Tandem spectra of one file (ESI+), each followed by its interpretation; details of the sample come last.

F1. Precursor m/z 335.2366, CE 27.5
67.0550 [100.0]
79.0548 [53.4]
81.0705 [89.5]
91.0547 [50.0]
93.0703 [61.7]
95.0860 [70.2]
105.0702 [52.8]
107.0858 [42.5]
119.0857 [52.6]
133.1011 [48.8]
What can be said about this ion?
Small ions: 133.1011 C10H13+, 119.0857 C9H11+, 107.0858 C8H11+, 105.0702 C8H9+, 95.0860 C7H11+, 93.0703 C7H9+, 91.0547 C7H7+. No formula scored well. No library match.

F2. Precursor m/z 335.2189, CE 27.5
57.0343 [19.0] (C3H5O+)
67.0549 [65.5] (C5H7+)
69.0706 [16.9] (C5H9+)
79.0548 [31.1] (C6H7+)
81.0704 [54.9] (C6H9+)
91.0546 [17.0] (C7H7+)
93.0703 [32.9] (C7H9+)
95.0859 [38.7] (C7H11+)
109.1014 [16.3] (C8H13+)
335.2183 [100.0] (C18H32NaO4+ precursor)
Identity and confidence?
Likely formula C18H32O4 ([M+Na]+, ion C18H32NaO4+).

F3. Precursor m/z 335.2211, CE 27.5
79.0549 [37.0] (C6H7+)
81.0704 [35.1] (C6H9+)
93.0703 [50.6] (C7H9+)
105.0701 [29.3] (C8H9+)
107.0858 [73.6] (C8H11+)
109.1014 [71.4] (C8H13+)
121.1013 [100.0] (C9H13+)
137.0960 [39.8] (C9H13O+)
149.0960 [89.3] (C10H13O+)
317.2109 [47.5] (C20H29O3+)
Best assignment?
Likely formula C20H30O4 ([M+H]+, ion C20H31O4+).

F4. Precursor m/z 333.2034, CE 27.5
67.0549 [2.4] (C5H7+)
79.0546 [3.0] (C6H7+)
81.0703 [2.6] (C6H9+)
105.0703 [5.6] (C8H9+)
109.1015 [5.1] (C8H13+)
121.1013 [8.5] (C9H13+)
133.1011 [3.1] (C10H13+)
149.0960 [5.1] (C10H13O+)
315.1957 [2.8]
333.2032 [100.0] (C18H30NaO4+ precursor)
What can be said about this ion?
Tentative composition C18H30NaO4+.

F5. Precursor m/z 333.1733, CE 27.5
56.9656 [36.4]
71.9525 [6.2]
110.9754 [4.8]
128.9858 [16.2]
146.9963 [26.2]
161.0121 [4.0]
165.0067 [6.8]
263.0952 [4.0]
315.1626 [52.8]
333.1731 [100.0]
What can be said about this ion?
Likely calcium adduct ion: CaC18H29O3+.

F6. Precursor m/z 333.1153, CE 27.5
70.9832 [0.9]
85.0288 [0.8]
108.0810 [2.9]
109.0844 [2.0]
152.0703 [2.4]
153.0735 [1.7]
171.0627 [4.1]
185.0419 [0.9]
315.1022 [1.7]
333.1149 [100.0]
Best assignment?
Tentative composition C12H22NaO9+. The call may need more than this one scan.

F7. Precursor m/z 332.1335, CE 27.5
69.0342 [5.5] (C4H5O+)
85.0289 [6.4] (C4H5O2+)
108.0810 [100.0] (C7H10N+)
124.0758 [16.6] (C7H10NO+)
134.0600 [11.7] (C8H8NO+)
136.0756 [15.4] (C8H10NO+)
152.0704 [71.5] (C8H10NO2+)
170.0809 [12.0] (C8H12NO3+)
314.1229 [48.7] (C14H20NO7+)
332.1335 [66.8] (C14H22NO8+ precursor)
What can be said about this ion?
Tentatively Pyridoxine + O-Hex, Cc1ncc(COC2OC(CO)C(O)C(O)C2O)c(CO)c1O or a related isomer (C14H21NO8, [M+H]+). Likely class: Pyridines and derivatives.
Ranked candidates for C14H21NO8 [M+H]+: Pyridoxine + O-Hex, Cc1ncc(COC2OC(CO)C(O)C(O)C2O)c(CO)c1O (0.24); Cc1ncc(COCC2OC(O)C(O)C(O)C2O)c(CO)c1O (0.06); Cc1ncc(COC2(CO)OC(CO)C(O)C2O)c(CO)c1O (0.04); other (0.66)

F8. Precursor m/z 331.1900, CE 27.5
81.0340 [15.2] (C5H5O+)
97.0651 [26.5] (C6H9O+)
98.9845 [33.1]
105.0701 [11.1] (C8H9+)
119.0858 [10.4] (C9H11+)
145.1008 [18.2] (C11H13+)
175.0753 [100.0] (C11H11O2+)
187.1481 [18.9] (C14H19+)
203.1420 [13.7]
231.1380 [10.4] (C15H19O2+)
Best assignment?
Likely formula C20H26O4 ([M+H]+, ion C20H27O4+).

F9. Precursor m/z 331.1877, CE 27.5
81.0705 [1.7] (C6H9+)
91.0548 [1.6] (C7H7+)
93.0704 [1.9] (C7H9+)
98.9845 [11.9]
105.0702 [2.5] (C8H9+)
107.0858 [1.5] (C8H11+)
119.0856 [2.0] (C9H11+)
231.1074 [1.9]
313.1767 [2.2] (C18H26NaO3+)
331.1877 [100.0] (C18H28NaO4+ precursor)
Which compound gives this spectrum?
Tentative composition C18H28NaO4+.

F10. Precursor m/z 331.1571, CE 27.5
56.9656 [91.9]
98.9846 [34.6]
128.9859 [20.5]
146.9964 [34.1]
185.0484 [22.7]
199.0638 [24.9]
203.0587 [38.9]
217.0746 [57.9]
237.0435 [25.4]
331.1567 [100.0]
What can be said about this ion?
Likely calcium adduct ion: CaC18H27O3+.

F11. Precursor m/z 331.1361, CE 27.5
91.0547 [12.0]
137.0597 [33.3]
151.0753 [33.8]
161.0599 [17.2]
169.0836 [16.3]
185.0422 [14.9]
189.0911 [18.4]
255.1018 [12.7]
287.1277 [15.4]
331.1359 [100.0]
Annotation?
Formula candidates: C19H23O3S+ (score 0.76, explains 81%); C13H24NaO8+ (score 0.24, explains 77%). Under C19H23O3S+: peaks explained: 255.1018 C16H15O3+, 189.0911 C12H13O2+, 185.0422 C12H9S+, 161.0599 C10H9O2+, 151.0753 C9H11O2+, 137.0597 C8H9O2+, 91.0547 C7H7+. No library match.

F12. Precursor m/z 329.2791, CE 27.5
57.0707 [3.6]
67.0550 [2.5]
81.0706 [4.4] (C6H9+)
84.0814 [100.0] (C5H10N+)
95.0860 [3.4]
98.9846 [23.4]
130.0863 [8.8] (C6H12NO2+)
147.1127 [4.4] (C6H15N2O2+)
266.2477 [11.3] (C17H32NO+)
329.2798 [14.4] (C18H37N2O3+ precursor)
What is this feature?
Likely Lauroyl Lysine, CCCCCCCCCCCC(=O)NCCCCC(N)C(=O)O or a close isomer (C18H36N2O3, [M+H]+). Likely class: Carboxylic acids and derivatives.
Ranked candidates for C18H36N2O3 [M+H]+: Lauroyl Lysine, CCCCCCCCCCCC(=O)NCCCCC(N)C(=O)O (0.50); other (0.50)

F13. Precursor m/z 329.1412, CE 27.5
58.9958 [42.3] (C2H3S+)
69.0342 [86.2] (C4H5O+)
86.9904 [58.9] (C3H3OS+)
87.0446 [20.1] (C4H7O2+)
98.9845 [48.9]
105.0008 [100.0] (C3H5O2S+)
117.0371 [18.4] (C5H9OS+)
139.1116 [52.5] (C9H15O+)
163.0422 [45.5] (C6H11O3S+)
191.0370 [14.2] (C7H11O4S+)
Identity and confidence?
Tentative composition C16H25O5S+.

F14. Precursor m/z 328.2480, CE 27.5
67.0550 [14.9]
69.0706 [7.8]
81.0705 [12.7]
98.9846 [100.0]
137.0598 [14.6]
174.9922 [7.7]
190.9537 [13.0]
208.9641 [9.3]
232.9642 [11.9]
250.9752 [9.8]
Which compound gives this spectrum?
Likely formula C18H30O4 ([M+NH4]+, ion C18H34NO4+). Much of the strong signal is not assigned to this ion.

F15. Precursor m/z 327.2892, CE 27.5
67.0550 [22.2] (C5H7+)
69.0706 [45.7] (C5H9+)
81.0705 [60.0] (C6H9+)
83.0861 [22.2] (C6H11+)
93.0704 [25.7] (C7H9+)
95.0860 [63.7] (C7H11+)
98.9846 [100.0]
109.1015 [29.1] (C8H13+)
111.0807 [23.0] (C7H11O+)
123.1172 [33.3] (C9H15+)
Identity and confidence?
Likely formula C20H38O3 ([M+H]+, ion C20H39O3+).

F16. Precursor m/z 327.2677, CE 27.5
81.0705 [50.8] (C6H9+)
93.0702 [26.2] (C7H9+)
95.0860 [32.2] (C7H11+)
98.9845 [100.0]
105.0706 [34.2] (C8H9+)
107.0860 [33.0] (C8H11+)
109.1013 [25.8] (C8H13+)
159.1167 [40.3] (C12H15+)
309.2571 [96.9] (C23H33+)
327.2681 [89.5] (C23H35O+ precursor)
Best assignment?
Composition C23H35O+; not identified further.
Ranked candidates: C=C1C=CCC23CCC4C(CCC5CC(O)CCC54C)C2CCC13 as [M+H]+ (0.23); C#CC(C)C1CCC2C3CC=C4CC(O)CCC4(C)C3CCC12C as [M+H]+ (0.10); C=C=CC(O)C1CCC2C3CCC4CC(O)CCC4(C)C3CCC12C as [M+H-H2O]+ (0.05); other (0.62)

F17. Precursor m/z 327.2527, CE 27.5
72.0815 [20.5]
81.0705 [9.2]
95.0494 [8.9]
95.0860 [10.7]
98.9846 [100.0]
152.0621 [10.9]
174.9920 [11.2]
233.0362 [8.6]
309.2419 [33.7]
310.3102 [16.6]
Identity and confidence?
Tentative composition C19H35O4+. The call may need more than this one scan. Much of the strong signal is not assigned to this ion.

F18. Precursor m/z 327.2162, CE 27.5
55.0551 [17.4] (C4H7+)
67.0549 [13.2] (C5H7+)
81.0705 [22.6] (C6H9+)
83.0860 [13.3] (C6H11+)
97.1016 [25.1] (C7H13+)
98.9845 [100.0]
107.0859 [13.1] (C8H11+)
125.0962 [18.3] (C8H13O+)
189.1121 [25.9] (C9H17O4+)
291.1950 [17.7] (C18H27O3+)
Which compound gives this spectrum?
Likely formula C18H30O5 ([M+H]+, ion C18H31O5+).

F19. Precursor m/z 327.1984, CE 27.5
67.0549 [17.5] (C5H7+)
69.0705 [15.6] (C5H9+)
79.0548 [18.1] (C6H7+)
81.0704 [35.9] (C6H9+)
93.0703 [15.1] (C7H9+)
98.9846 [100.0]
105.0701 [17.6] (C8H9+)
115.0578 [50.1] (C6H11S+)
174.9923 [14.0]
309.1882 [14.9] (C18H29O2S+)
What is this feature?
Tentative composition C18H31O3S+.

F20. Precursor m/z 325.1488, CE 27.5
57.0341 [7.4] (C3H5O+)
79.0548 [9.2] (C6H7+)
81.0705 [26.3] (C6H9+)
85.0289 [9.0] (C4H5O2+)
99.0807 [26.6] (C6H11O+)
109.0650 [23.0] (C7H9O+)
117.0912 [100.0] (C6H13O2+)
127.0754 [45.5] (C7H11O2+)
163.0390 [24.6] (C9H7O3+)
163.0966 [7.0] (C7H15O4+)
What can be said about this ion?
Likely formula C13H24O9 ([M+H]+, ion C13H25O9+).

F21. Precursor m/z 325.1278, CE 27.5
69.0342 [31.1] (C4H5O+)
103.0545 [28.8] (C8H7+)
107.0496 [25.0] (C7H7O+)
131.0493 [40.4] (C9H7O+)
137.0596 [100.0] (C8H9O2+)
147.0437 [24.3] (C9H7O2+)
151.0755 [19.9] (C9H11O2+)
161.0595 [23.8] (C10H9O2+)
163.0754 [34.6] (C10H11O2+)
293.1175 [32.0]
Best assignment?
Likely formula C16H20O7 ([M+H]+, ion C16H21O7+).
Ranked candidates for C16H22O8 [M+H-H2O]+: coniferin, COc1cc(C=CCO)ccc1OC1OC(CO)C(O)C(O)C1O (0.15); other (0.85)

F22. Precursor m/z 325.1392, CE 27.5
69.0343 [14.3] (C4H5O+)
81.0341 [16.8] (C5H5O+)
99.0445 [6.1] (C5H7O2+)
145.0760 [7.4] (C9H9N2+)
147.0916 [8.4] (C9H11N2+)
173.0711 [11.8] (C10H9N2O+)
175.0868 [5.7] (C10H11N2O+)
191.0814 [100.0] (C10H11N2O2+ from *n1c(=O)c(=O)[nH]c2cc(C)c(C)cc21)
307.1286 [29.8] (C15H19N2O5+)
325.1391 [19.1] (C15H21N2O6+ precursor)
Which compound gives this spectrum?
[M+H]+ of C15H20N2O6, probably Quinoxalinedione + 2Methyl +, Cc1cc2[nH]c(=O)c(=O)n(CC(O)C(O)C(O)CO)c2cc1C. Likely class: Diazanaphthalenes.
Ranked candidates for C15H20N2O6 [M+H]+: Quinoxalinedione + 2Methyl +, Cc1cc2[nH]c(=O)c(=O)n(CC(O)C(O)C(O)CO)c2cc1C (0.84); other (0.16)

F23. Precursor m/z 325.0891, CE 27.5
85.0288 [3.9] (C4H5O2+)
97.0288 [2.3] (C5H5O2+)
117.0338 [1.8] (C8H5O+)
127.0389 [2.0] (C6H7O3+)
135.0438 [2.4] (C8H7O2+)
145.0282 [2.6] (C9H5O2+)
153.0183 [2.8] (C7H5O4+)
163.0384 [8.3] (C9H7O3+)
185.0416 [2.2] (C6H10NaO5+)
325.0889 [100.0] (C13H18NaO8+ precursor)
Identity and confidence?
Tentative composition C13H18NaO8+.

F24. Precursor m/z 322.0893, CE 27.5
72.0814 [7.7] (C4H10N+)
145.0281 [9.1] (C9H5O2+)
160.0367 [39.6] (C7H7NNaO2+)
177.0545 [13.9] (C10H9O3+)
185.0420 [45.9] (C6H10NaO5+)
258.0113 [4.2]
276.0226 [5.5]
286.0045 [5.1]
304.0166 [33.6]
322.0892 [100.0] (C13H17NNaO7+ precursor)
Identity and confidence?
Tentative composition C13H17NNaO7+.
Ranked candidates for C13H17NO7 [M+Na]+: O=C(O)c1ccccc1NC1OC(CO)C(O)C(O)C1O (0.08); anthraniloyl-O-glucose, Nc1ccccc1C(=O)OC1OC(CO)C(O)C(O)C1O (0.06); other (0.86)

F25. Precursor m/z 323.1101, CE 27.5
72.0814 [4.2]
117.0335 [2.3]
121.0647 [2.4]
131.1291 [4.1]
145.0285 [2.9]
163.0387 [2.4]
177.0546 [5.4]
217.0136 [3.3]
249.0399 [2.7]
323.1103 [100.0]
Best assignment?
Small ions: 131.1291 C5H15N4+, 121.0647 C8H9O+. No formula scored well. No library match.

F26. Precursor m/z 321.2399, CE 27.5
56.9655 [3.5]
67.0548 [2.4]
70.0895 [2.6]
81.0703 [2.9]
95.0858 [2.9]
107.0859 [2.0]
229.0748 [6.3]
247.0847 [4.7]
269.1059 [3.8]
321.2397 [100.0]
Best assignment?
Tentative composition C18H34NaO3+. The call may need more than this one scan.

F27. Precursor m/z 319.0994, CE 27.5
78.9335 [1.0]
119.0190 [1.4]
128.0230 [1.0]
171.0404 [0.9]
245.0630 [3.6] (C8H14NaO7+)
289.0899 [1.4] (C10H18NaO8+)
294.8596 [1.0]
301.0895 [3.6] (C11H18NaO8+)
319.0997 [100.0] (C11H20NaO9+ precursor)
Which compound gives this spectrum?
Tentative composition C11H20NaO9+.

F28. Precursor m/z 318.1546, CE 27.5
69.0343 [24.0] (C4H5O+)
70.0658 [13.8]
85.0290 [100.0] (C4H5O2+)
97.0289 [24.0] (C5H5O2+)
109.0287 [10.4] (C6H5O2+)
121.0650 [94.8] (C8H9O+)
127.0391 [26.0] (C6H7O3+)
145.0495 [39.6] (C6H9O4+)
187.0752 [21.0] (C12H11O2+)
205.0855 [10.6] (C12H13O3+)
What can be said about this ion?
Tentatively Salidroside, OCC1OC(OCCc2ccc(O)cc2)C(O)C(O)C1O or a related isomer (C14H20O7, [M+NH4]+). Likely class: Organooxygen compounds.
Ranked candidates for C14H20O7 [M+NH4]+: Salidroside, OCC1OC(OCCc2ccc(O)cc2)C(O)C(O)C1O (0.67); OCCc1ccc(OC2OC(CO)C(O)C(O)C2O)cc1 (0.09); other (0.24)

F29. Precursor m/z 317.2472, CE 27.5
81.0705 [37.5] (C6H9+)
91.0547 [26.3] (C7H7+)
93.0704 [32.2] (C7H9+)
95.0860 [30.2] (C7H11+)
105.0703 [25.8] (C8H9+)
107.0858 [31.8] (C8H11+)
121.1014 [25.4] (C9H13+)
299.2362 [25.1] (C21H31O+)
302.0418 [38.1]
317.2472 [100.0] (C21H33O2+ precursor)
Annotation?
Composition C21H33O2+; not identified further.

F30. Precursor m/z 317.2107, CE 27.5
81.0341 [100.0] (C5H5O+)
81.0705 [26.1] (C6H9+)
91.0547 [25.8] (C7H7+)
93.0703 [37.6] (C7H9+)
105.0702 [39.5] (C8H9+)
109.1014 [70.8] (C8H13+)
121.1013 [28.3] (C9H13+)
135.0804 [39.5] (C9H11O+)
137.0960 [28.1] (C9H13O+)
149.0960 [34.4] (C10H13O+)
What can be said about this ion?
Likely formula C20H28O3 ([M+H]+, ion C20H29O3+).

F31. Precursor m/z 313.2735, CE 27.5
57.0343 [21.4] (C3H5O+)
57.0707 [60.2] (C4H9+)
69.0706 [12.9] (C5H9+)
71.0863 [41.5] (C5H11+)
81.0705 [17.1] (C6H9+)
83.0862 [14.2] (C6H11+)
85.1018 [22.4] (C6H13+)
95.0860 [25.1] (C7H11+)
109.1015 [12.5] (C8H13+)
313.2735 [100.0] (C19H37O3+ precursor)
What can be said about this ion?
Likely the lipid MG 16:0 (C19H38O4, [M+H-H2O]+).

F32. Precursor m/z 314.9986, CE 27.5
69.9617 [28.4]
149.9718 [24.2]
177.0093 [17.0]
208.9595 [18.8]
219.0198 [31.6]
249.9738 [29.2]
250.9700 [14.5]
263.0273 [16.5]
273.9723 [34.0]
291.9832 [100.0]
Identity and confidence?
Likely inorganic or metal-containing ion.

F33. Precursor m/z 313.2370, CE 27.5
69.9306 [41.9]
81.0703 [27.4] (C6H9+)
93.0703 [26.5] (C7H9+)
98.9755 [42.1]
109.1015 [32.7] (C8H13+)
116.9861 [55.1]
134.9964 [94.5]
277.2163 [33.9] (C18H29O2+)
290.9465 [59.9]
295.2269 [100.0] (C18H31O3+)
What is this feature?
Likely formula C18H32O4 ([M+H]+, ion C18H33O4+).

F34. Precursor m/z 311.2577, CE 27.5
55.0550 [54.8] (C4H7+)
57.0343 [21.6] (C3H5O+)
57.0707 [26.9] (C4H9+)
69.0706 [61.7] (C5H9+)
71.0863 [16.9] (C5H11+)
81.0704 [12.3] (C6H9+)
83.0861 [52.2] (C6H11+)
97.1015 [36.1] (C7H13+)
111.1171 [11.3] (C8H15+)
311.2575 [100.0] (C19H35O3+ precursor)
Identity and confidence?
Tentatively the lipid MG 16:1 (C19H36O4, [M+H-H2O]+).
